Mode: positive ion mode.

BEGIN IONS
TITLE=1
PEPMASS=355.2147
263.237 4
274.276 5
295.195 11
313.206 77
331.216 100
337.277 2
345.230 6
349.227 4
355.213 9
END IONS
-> Precursor loses C2H2O to 313.206, C2H4O2 to 295.195. No formula scored well. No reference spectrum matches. Retention 2.2 min.

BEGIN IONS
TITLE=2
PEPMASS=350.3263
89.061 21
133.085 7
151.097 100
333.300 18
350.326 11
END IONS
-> [M+NH4]+ of C19H40O4; a weak lead is 2-[2-(2-tridecoxyethoxy)ethoxy]ethanol, CCCCCCCCCCCCCOCCOCCOCCO or something close to it. Likely class: Organooxygen compounds. Retention 2.3 min.
Peaks: 151.097 = C6H15O4+ | 333.300 = C19H41O4+ (NH3 lost) | 350.326 = precursor
Ranked candidates for C19H40O4 [M+NH4]+: 2-[2-(2-tridecoxyethoxy)ethoxy]ethanol, CCCCCCCCCCCCCOCCOCCOCCO (51%) | not listed (49%)

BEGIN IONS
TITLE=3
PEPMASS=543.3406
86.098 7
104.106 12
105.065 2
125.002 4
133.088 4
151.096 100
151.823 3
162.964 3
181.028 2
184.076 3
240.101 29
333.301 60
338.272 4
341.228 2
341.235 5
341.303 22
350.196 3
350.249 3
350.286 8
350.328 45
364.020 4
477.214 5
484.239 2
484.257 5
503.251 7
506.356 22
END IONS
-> Low-mass fragments fit 104.106 C5H14NO+, 86.098 C5H12N+. No formula scored well. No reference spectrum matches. Retention 2.3 min.

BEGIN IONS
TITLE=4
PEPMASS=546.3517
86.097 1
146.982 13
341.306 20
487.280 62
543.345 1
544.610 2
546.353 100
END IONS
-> Probably LPC 18:0, C26H54NO7P, as [M+Na]+. Retention 2.3 min.
Peaks: 146.982 = C2H5NaO4P+ | 341.306 = C21H41O3+ | 487.280 = C23H45NaO7P+ (C3H9N lost) | 546.353 = precursor

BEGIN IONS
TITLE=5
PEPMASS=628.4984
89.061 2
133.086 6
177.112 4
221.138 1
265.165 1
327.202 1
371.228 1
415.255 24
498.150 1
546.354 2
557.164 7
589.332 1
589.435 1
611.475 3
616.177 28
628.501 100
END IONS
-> Ion formula C32H70NO10+; adduct and structure open. Likely class: Organooxygen compounds. Retention 2.3 min.
Peaks: 89.061 = C4H9O2+ | 133.086 = C6H13O3+ | 177.112 = C8H17O4+ | 221.138 = C10H21O5+ | 371.228 = C16H35O9+ | 415.255 = C18H39O10+ | 611.475 = C32H67O10+ (NH3 lost) | 628.501 = precursor

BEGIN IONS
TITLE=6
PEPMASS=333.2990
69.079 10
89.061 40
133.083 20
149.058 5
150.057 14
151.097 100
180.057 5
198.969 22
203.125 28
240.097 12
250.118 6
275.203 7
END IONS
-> Likely formula C19H40O4 ([M+H]+, ion C19H41O4+). Likely class: Organooxygen compounds. This scan alone may not settle the call. Retention 2.3 min.
Peaks: 151.097 = C6H15O4+
Ranked candidates for C19H40O4 [M+H]+: 2-[2-(2-tridecoxyethoxy)ethoxy]ethanol, CCCCCCCCCCCCCOCCOCCOCCO (37%) | 2-[2-[2-(11-methyldodecoxy)ethoxy]ethoxy]ethanol, CC(C)CCCCCCCCCCOCCOCCOCCO (3%) | not listed (60%)

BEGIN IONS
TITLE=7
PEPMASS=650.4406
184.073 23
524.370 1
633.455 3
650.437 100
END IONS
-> Probably PC 25:1;O, C33H64NO9P, as [M+H]+. Retention 2.3 min.
Peaks: 184.073 = C5H15NO4P+ | 650.437 = precursor

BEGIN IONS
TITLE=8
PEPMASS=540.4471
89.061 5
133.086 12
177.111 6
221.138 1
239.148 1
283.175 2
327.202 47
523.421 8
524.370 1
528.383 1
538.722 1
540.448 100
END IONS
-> Likely formula C28H58O8 ([M+NH4]+, ion C28H62NO8+). Retention 2.4 min.
Peaks: 327.202 = C14H31O8+ | 523.421 = C28H59O8+ (NH3 lost) | 540.448 = precursor
Ranked candidates for C28H58O8 [M+NH4]+: CCCCCCCCCCCCCCOCCOCCOCCOCCOCCOCCOCCO (26%) | CCCCCCCCCCCCC(C)OCCOCCOCCOCCOCCOCCOCCO (in silico) (6%) | not listed (68%)

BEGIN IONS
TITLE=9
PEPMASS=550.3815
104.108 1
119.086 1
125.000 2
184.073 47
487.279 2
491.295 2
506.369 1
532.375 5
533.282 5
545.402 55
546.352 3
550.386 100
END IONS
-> Ion formula probably C28H57NO7P+. Retention 2.4 min.

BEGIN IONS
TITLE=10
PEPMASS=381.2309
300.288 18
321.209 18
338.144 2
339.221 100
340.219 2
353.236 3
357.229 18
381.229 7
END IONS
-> Precursor loses C2H2O to 339.221, C2H4O2 to 321.209. Formula candidates: C18H37O6S+ (51% of fragment height). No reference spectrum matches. Retention 2.5 min.

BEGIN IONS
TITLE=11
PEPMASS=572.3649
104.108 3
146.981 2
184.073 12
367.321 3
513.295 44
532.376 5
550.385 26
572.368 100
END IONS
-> Likely formula C28H56NO7P ([M+Na]+, ion C28H56NNaO7P+). Likely class: Glycerophospholipids. Retention 2.6 min.
Peaks: 104.108 = C5H14NO+ | 146.981 = C2H5NaO4P+ | 513.295 = C25H47NaO7P+ (C3H9N lost) | 572.368 = precursor

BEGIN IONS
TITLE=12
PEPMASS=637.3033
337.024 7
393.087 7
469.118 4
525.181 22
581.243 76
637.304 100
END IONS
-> Ion formula probably C33H51O8P2+. Another ion of the same compound would help confirm this. Retention 2.6 min.
Peaks: 393.087 = C15H23O8P2+ | 469.118 = C21H27O8P2+ | 525.181 = C25H35O8P2+ | 581.243 = C29H43O8P2+ (C4H8 lost) | 637.304 = precursor

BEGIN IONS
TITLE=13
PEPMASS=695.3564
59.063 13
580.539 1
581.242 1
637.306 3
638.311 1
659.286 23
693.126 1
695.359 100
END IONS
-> Ion formula probably C35H57N2O8P2+. Another ion of the same compound would help confirm this. Retention 2.6 min.

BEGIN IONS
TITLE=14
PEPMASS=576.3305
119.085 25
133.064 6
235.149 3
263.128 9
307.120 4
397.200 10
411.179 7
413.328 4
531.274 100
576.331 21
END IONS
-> Precursor loses C2H7N to 531.274. Low-mass fragments fit 119.085 C9H11+. Formula candidates: C28H51NO9P+ (100% of fragment height); C35H46NO6+ (100% of fragment height). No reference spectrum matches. Retention 2.7 min.

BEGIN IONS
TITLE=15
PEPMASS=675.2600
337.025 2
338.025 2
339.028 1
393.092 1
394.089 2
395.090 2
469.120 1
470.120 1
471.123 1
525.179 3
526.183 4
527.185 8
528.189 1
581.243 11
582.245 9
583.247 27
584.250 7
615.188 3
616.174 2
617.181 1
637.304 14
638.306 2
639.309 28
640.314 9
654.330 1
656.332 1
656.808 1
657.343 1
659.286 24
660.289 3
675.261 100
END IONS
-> Ion formula probably C33H50KO8P2+. Retention 2.7 min.

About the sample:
Species: Mus musculus
Study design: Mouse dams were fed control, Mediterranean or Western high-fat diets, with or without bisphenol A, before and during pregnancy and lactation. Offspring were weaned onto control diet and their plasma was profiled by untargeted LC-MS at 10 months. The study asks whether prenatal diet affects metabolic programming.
Sample: material: plasma; time: 10 months; treatment: maternal Mediterranean diet plus BPA
Project: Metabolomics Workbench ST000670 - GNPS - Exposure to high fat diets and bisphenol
